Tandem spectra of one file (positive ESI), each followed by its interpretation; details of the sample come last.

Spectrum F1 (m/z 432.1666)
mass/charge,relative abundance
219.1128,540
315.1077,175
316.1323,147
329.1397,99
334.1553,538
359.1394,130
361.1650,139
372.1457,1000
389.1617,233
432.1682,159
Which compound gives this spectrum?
Losses from the precursor: HNCO to 389.1617. It comes off at 11.9 min.

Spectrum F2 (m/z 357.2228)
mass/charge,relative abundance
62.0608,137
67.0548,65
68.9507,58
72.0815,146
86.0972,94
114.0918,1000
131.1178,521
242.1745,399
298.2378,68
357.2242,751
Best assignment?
Fragments with one fitting formula: 114.0918 C6H12NO+, 86.0972 C5H12N+, 72.0815 C4H10N+, 67.0548 C5H7+, 62.0608 C2H8NO+. It comes off at 11.9 min.

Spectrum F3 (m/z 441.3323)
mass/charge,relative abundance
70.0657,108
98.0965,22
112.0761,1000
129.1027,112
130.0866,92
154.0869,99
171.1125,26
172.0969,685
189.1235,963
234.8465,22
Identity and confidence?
Fragments with one fitting formula: 154.0869 C8H12NO2+, 130.0866 C6H12NO2+, 129.1027 C6H13N2O+, 112.0761 C6H10NO+, 70.0657 C4H8N+. It comes off at 12.0 min.

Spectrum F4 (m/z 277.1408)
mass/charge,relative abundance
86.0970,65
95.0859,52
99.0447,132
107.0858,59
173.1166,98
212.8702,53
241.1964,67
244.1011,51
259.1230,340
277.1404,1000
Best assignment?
Fragments with one fitting formula: 107.0858 C8H11+, 99.0447 C5H7O2+, 95.0859 C7H11+, 86.0970 C5H12N+. Possible markers: 86.0970 (leucine or isoleucine immonium). It comes off at 12.0 min.

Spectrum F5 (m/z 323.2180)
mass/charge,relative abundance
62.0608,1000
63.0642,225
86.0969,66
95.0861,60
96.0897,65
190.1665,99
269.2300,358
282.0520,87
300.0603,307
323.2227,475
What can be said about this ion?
Fragments with one fitting formula: 95.0861 C7H11+, 86.0969 C5H12N+, 62.0608 C2H8NO+. It comes off at 12.0 min.

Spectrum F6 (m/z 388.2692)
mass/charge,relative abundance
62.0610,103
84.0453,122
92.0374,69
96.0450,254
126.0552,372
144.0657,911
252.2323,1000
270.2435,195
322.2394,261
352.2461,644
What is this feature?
Fragments with one fitting formula: 144.0657 C6H10NO3+, 126.0552 C6H8NO2+, 96.0450 C5H6NO+. It comes off at 12.1 min.

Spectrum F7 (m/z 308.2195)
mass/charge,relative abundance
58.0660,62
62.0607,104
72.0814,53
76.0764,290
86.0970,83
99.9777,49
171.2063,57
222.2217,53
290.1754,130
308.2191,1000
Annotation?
Fragments with one fitting formula: 86.0970 C5H12N+, 76.0764 C3H10NO+, 72.0814 C4H10N+, 62.0607 C2H8NO+. Possible markers: 86.0970 (leucine or isoleucine immonium). It comes off at 12.1 min.

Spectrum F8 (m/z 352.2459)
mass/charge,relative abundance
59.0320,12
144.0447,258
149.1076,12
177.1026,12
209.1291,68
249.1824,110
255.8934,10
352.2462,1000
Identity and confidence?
Composition C18H35NNaO4+; not identified further. Another ion of the same compound would help confirm this. It comes off at 12.1 min.

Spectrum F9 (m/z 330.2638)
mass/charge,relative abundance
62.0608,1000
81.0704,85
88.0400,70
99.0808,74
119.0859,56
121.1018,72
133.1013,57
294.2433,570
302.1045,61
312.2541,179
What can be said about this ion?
A weak lead: NAE 16:1;O2, C18H35NO4, [M+H]+. It comes off at 12.1 min.
Annotated peaks: 312.2541 = C18H34NO3+ (loss of H2O); 294.2433 = C18H32NO2+ (loss of 2 H2O); 133.1013 = C10H13+; 121.1018 = C9H13+; 119.0859 = C9H11+; 99.0808 = C6H11O+; 88.0400 = C3H6NO2+; 81.0704 = C6H9+; 62.0608 = C2H8NO+

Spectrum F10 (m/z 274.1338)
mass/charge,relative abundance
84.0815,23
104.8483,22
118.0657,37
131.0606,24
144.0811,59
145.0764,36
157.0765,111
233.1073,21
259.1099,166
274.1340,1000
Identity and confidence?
C18H16N3+; most likely C18H15N3 as [M+H]+. No structure assigned. It comes off at 12.2 min.
Annotated peaks: 274.1340 = C18H16N3+ (precursor); 157.0765 = C10H9N2+; 145.0764 = C9H9N2+; 144.0811 = C10H10N+; 131.0606 = C8H7N2+; 118.0657 = C8H8N+

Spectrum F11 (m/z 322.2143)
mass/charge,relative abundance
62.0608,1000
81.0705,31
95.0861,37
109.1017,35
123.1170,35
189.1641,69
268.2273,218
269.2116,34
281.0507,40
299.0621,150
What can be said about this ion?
Candidate ion formulas, none certain: C15H33NO4P+ (70% of fragment height). If right, neutral C15H32NO4P, [M+H]+. If C15H33NO4P+: main product ions: 189.1641 C14H21+, 62.0608 C2H8NO+. It comes off at 12.2 min.

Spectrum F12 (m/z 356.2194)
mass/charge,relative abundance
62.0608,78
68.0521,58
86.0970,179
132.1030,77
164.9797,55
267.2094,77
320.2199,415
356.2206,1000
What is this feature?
Tentative composition C20H31NNaO3+. It comes off at 12.2 min.

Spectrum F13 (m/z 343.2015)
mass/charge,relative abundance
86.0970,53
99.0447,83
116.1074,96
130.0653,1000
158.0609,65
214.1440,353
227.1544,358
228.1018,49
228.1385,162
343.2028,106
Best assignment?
C20H27N2O3+; most likely C20H26N2O3 as [M+H]+. No structure assigned. It comes off at 12.2 min.
Annotated peaks: 343.2028 = C20H27N2O3+ (precursor); 228.1385 = C15H18NO+; 227.1544 = C15H19N2+; 214.1440 = C11H20NO3+; 158.0609 = C10H8NO+; 130.0653 = C9H8N+; 116.1074 = C6H14NO+; 99.0447 = C5H7O2+; 86.0970 = C5H12N+

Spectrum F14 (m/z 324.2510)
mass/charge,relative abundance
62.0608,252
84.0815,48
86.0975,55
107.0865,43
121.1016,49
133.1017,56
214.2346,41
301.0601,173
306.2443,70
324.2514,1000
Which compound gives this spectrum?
Fragments with one fitting formula: 121.1016 C9H13+, 107.0865 C8H11+, 84.0815 C5H10N+, 62.0608 C2H8NO+. Possible markers: 84.0815 (lysine or pipecolate immonium). It comes off at 12.3 min.

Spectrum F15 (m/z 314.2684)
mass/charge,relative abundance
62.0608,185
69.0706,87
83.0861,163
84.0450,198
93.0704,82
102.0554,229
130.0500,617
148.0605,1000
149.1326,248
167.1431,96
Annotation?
Fragments with one fitting formula: 130.0500 C5H8NO3+, 102.0554 C4H8NO2+, 93.0704 C7H9+, 84.0450 C4H6NO+, 83.0861 C6H11+, 69.0706 C5H9+, 62.0608 C2H8NO+. Possible markers: 84.0450 (glutamate or glutamine fragment). It comes off at 12.3 min.

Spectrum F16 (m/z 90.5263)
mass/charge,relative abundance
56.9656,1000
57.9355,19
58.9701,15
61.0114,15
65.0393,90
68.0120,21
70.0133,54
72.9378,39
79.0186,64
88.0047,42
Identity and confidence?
Not annotated. It comes off at 12.3 min.

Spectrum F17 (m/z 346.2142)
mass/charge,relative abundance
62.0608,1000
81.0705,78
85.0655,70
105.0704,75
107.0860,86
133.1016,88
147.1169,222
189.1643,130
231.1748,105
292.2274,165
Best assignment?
Tentative composition C19H33KNO2+. Another ion of the same compound would help confirm this. It comes off at 12.4 min.
Annotated peaks: 231.1748 = C16H23O+; 189.1643 = C14H21+; 147.1169 = C11H15+; 133.1016 = C10H13+; 107.0860 = C8H11+; 105.0704 = C8H9+; 85.0655 = C5H9O+; 81.0705 = C6H9+; 62.0608 = C2H8NO+

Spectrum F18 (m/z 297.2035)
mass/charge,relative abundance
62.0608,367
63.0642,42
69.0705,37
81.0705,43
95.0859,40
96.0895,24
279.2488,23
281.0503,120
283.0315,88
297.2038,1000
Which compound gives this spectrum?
Fragments with one fitting formula: 95.0859 C7H11+, 81.0705 C6H9+, 69.0705 C5H9+, 62.0608 C2H8NO+. It comes off at 12.4 min.

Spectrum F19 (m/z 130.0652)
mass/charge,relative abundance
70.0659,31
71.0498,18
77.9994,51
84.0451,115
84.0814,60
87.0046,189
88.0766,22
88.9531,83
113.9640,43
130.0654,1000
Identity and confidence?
Tentative composition C9H8N+. The call may need more than this one scan. It comes off at 12.4 min.

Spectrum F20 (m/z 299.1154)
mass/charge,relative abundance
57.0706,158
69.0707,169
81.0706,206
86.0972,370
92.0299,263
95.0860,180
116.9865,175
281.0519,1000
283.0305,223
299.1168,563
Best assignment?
Fragments with one fitting formula: 95.0860 C7H11+, 86.0972 C5H12N+, 81.0706 C6H9+, 57.0706 C4H9+. Possible markers: 86.0972 (leucine or isoleucine immonium). It comes off at 12.5 min.

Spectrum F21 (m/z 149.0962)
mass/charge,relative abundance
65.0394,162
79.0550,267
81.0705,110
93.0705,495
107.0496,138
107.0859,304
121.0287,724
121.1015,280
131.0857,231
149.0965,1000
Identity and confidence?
Composition C10H13O+; not identified further. Possibly formed in the source. It comes off at 12.5 min.
Annotated peaks: 149.0965 = C10H13O+ (precursor); 131.0857 = C10H11+ (loss of H2O); 121.1015 = C9H13+ (loss of CO); 107.0859 = C8H11+ (loss of C2H2O); 107.0496 = C7H7O+ (loss of C3H6); 93.0705 = C7H9+ (loss of C3H4O); 81.0705 = C6H9+ (loss of C4H4O); 79.0550 = C6H7+ (loss of C4H6O); 65.0394 = C5H5+ (loss of C5H8O)

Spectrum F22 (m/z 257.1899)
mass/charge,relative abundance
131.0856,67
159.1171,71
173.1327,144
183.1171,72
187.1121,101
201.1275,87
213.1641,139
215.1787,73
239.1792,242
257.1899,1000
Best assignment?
Composition C18H25O+; not identified further. It comes off at 12.6 min.
Annotated peaks: 257.1899 = C18H25O+ (precursor); 213.1641 = C16H21+ (loss of C2H4O); 201.1275 = C14H17O+ (loss of C4H8); 187.1121 = C13H15O+ (loss of C5H10); 183.1171 = C14H15+ (loss of C4H10O); 173.1327 = C13H17+ (loss of C5H8O); 159.1171 = C12H15+ (loss of C6H10O); 131.0856 = C10H11+

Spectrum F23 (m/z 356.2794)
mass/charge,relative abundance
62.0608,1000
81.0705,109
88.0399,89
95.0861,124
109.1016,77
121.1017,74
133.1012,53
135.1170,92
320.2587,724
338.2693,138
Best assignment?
A weak lead: NAE 18:2;O2, C20H37NO4, [M+H]+. It comes off at 12.6 min.
Annotated peaks: 135.1170 = C10H15+; 133.1012 = C10H13+; 121.1017 = C9H13+; 109.1016 = C8H13+; 95.0861 = C7H11+; 88.0399 = C3H6NO2+; 81.0705 = C6H9+; 62.0608 = C2H8NO+

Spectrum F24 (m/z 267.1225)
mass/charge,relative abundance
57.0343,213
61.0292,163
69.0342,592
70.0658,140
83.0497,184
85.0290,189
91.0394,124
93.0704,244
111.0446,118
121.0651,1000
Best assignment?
Losses from the precursor: C6H10O4 to 121.0651. Fragments with one fitting formula: 121.0651 C8H9O+, 111.0446 C6H7O2+, 93.0704 C7H9+, 91.0394 C3H7O3+, 85.0290 C4H5O2+, 83.0497 C5H7O+, 70.0658 C4H8N+, 69.0342 C4H5O+, 61.0292 C2H5O2+. It comes off at 12.7 min.

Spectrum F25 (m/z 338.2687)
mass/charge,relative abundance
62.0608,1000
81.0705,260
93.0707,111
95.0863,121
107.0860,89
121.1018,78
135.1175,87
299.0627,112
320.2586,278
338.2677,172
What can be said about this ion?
A weak lead: NAE 18:3;O, C20H35NO3, [M+H]+. It comes off at 12.7 min.
Annotated peaks: 338.2677 = C20H36NO3+ (precursor); 135.1175 = C10H15+; 121.1018 = C9H13+; 107.0860 = C8H11+; 95.0863 = C7H11+; 93.0707 = C7H9+; 81.0705 = C6H9+; 62.0608 = C2H8NO+

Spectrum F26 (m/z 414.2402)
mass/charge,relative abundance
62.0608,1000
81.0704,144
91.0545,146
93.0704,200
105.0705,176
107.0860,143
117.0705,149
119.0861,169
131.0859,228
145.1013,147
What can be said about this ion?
Fragments with one fitting formula: 131.0859 C10H11+, 119.0861 C9H11+, 117.0705 C9H9+, 107.0860 C8H11+, 105.0705 C8H9+, 93.0704 C7H9+, 91.0545 C7H7+, 81.0704 C6H9+, 62.0608 C2H8NO+. It comes off at 12.7 min.

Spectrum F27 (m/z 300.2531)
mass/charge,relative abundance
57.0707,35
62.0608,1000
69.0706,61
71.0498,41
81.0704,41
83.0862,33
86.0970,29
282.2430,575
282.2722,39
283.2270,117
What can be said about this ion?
A weak lead: NAE 15:1;O, C17H33NO3, [M+H]+. It comes off at 12.8 min.
Annotated peaks: 81.0704 = C6H9+; 71.0498 = C4H7O+; 69.0706 = C5H9+; 62.0608 = C2H8NO+

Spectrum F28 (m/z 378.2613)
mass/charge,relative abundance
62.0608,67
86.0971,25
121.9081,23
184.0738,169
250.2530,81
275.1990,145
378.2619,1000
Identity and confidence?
Fragments with one fitting formula: 86.0971 C5H12N+, 62.0608 C2H8NO+. It comes off at 12.8 min.

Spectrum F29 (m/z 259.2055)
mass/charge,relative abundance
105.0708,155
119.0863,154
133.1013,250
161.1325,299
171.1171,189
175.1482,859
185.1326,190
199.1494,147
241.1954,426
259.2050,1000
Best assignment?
Losses from the precursor: H2O to 241.1954. Fragments with one fitting formula: 171.1171 C13H15+, 133.1013 C10H13+, 119.0863 C9H11+, 105.0708 C8H9+. It comes off at 12.8 min.

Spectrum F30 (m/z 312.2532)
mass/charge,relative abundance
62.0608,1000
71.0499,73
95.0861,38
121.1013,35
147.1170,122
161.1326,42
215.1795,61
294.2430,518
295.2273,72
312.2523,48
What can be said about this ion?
A weak lead: NAE 16:2;O, C18H33NO3, [M+H]+. It comes off at 12.8 min.
Annotated peaks: 312.2523 = C18H34NO3+ (precursor); 295.2273 = C18H31O3+ (loss of NH3); 215.1795 = C16H23+ (loss of C2H11NO3); 161.1326 = C12H17+; 147.1170 = C11H15+; 71.0499 = C4H7O+; 62.0608 = C2H8NO+

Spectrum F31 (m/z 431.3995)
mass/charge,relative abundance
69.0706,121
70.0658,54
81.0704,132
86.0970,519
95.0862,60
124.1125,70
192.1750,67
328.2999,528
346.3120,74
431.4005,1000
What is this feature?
Composition C28H51N2O+; not identified further. It comes off at 12.8 min.
Annotated peaks: 431.4005 = C28H51N2O+ (precursor); 346.3120 = C23H40NO+ (loss of C5H11N); 192.1750 = C13H22N+; 124.1125 = C8H14N+; 95.0862 = C7H11+; 86.0970 = C5H12N+; 81.0704 = C6H9+; 70.0658 = C4H8N+; 69.0706 = C5H9+

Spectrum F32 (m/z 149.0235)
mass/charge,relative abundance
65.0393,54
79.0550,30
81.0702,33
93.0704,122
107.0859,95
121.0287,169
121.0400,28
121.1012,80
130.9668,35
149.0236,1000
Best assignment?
Composition C8H5O3+; not identified further. It comes off at 12.9 min.

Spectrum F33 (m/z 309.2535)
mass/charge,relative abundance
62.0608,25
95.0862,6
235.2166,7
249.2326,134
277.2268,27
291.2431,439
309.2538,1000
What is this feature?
Tentative composition C18H33N2O2+. It comes off at 12.9 min.

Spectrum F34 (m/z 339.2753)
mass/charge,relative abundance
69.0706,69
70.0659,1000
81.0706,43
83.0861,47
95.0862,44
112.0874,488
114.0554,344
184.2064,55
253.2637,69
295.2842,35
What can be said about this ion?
Tentative composition C18H35N4O2+. It comes off at 13.0 min.
Annotated peaks: 184.2064 = C12H26N+; 114.0554 = C5H8NO2+; 112.0874 = C5H10N3+; 95.0862 = C7H11+; 83.0861 = C6H11+; 81.0706 = C6H9+; 70.0659 = C4H8N+; 69.0706 = C5H9+

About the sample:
Species: Caenorhabditis elegans
Acquired on: Q Exactive HF
Preparation in this study: Methanol extraction of lyophilized worm pellets or spent medium; Vanquish UHPLC, Hypersil GOLD C18, water-acetonitrile with 0.1% formic acid; Q Exactive HF, positive mode, MS2 acquisition.
Method: MS2 acquisition: top5
Material: spent medium (exo-metabolome)
Genotype: glo-1 null mutant
Project: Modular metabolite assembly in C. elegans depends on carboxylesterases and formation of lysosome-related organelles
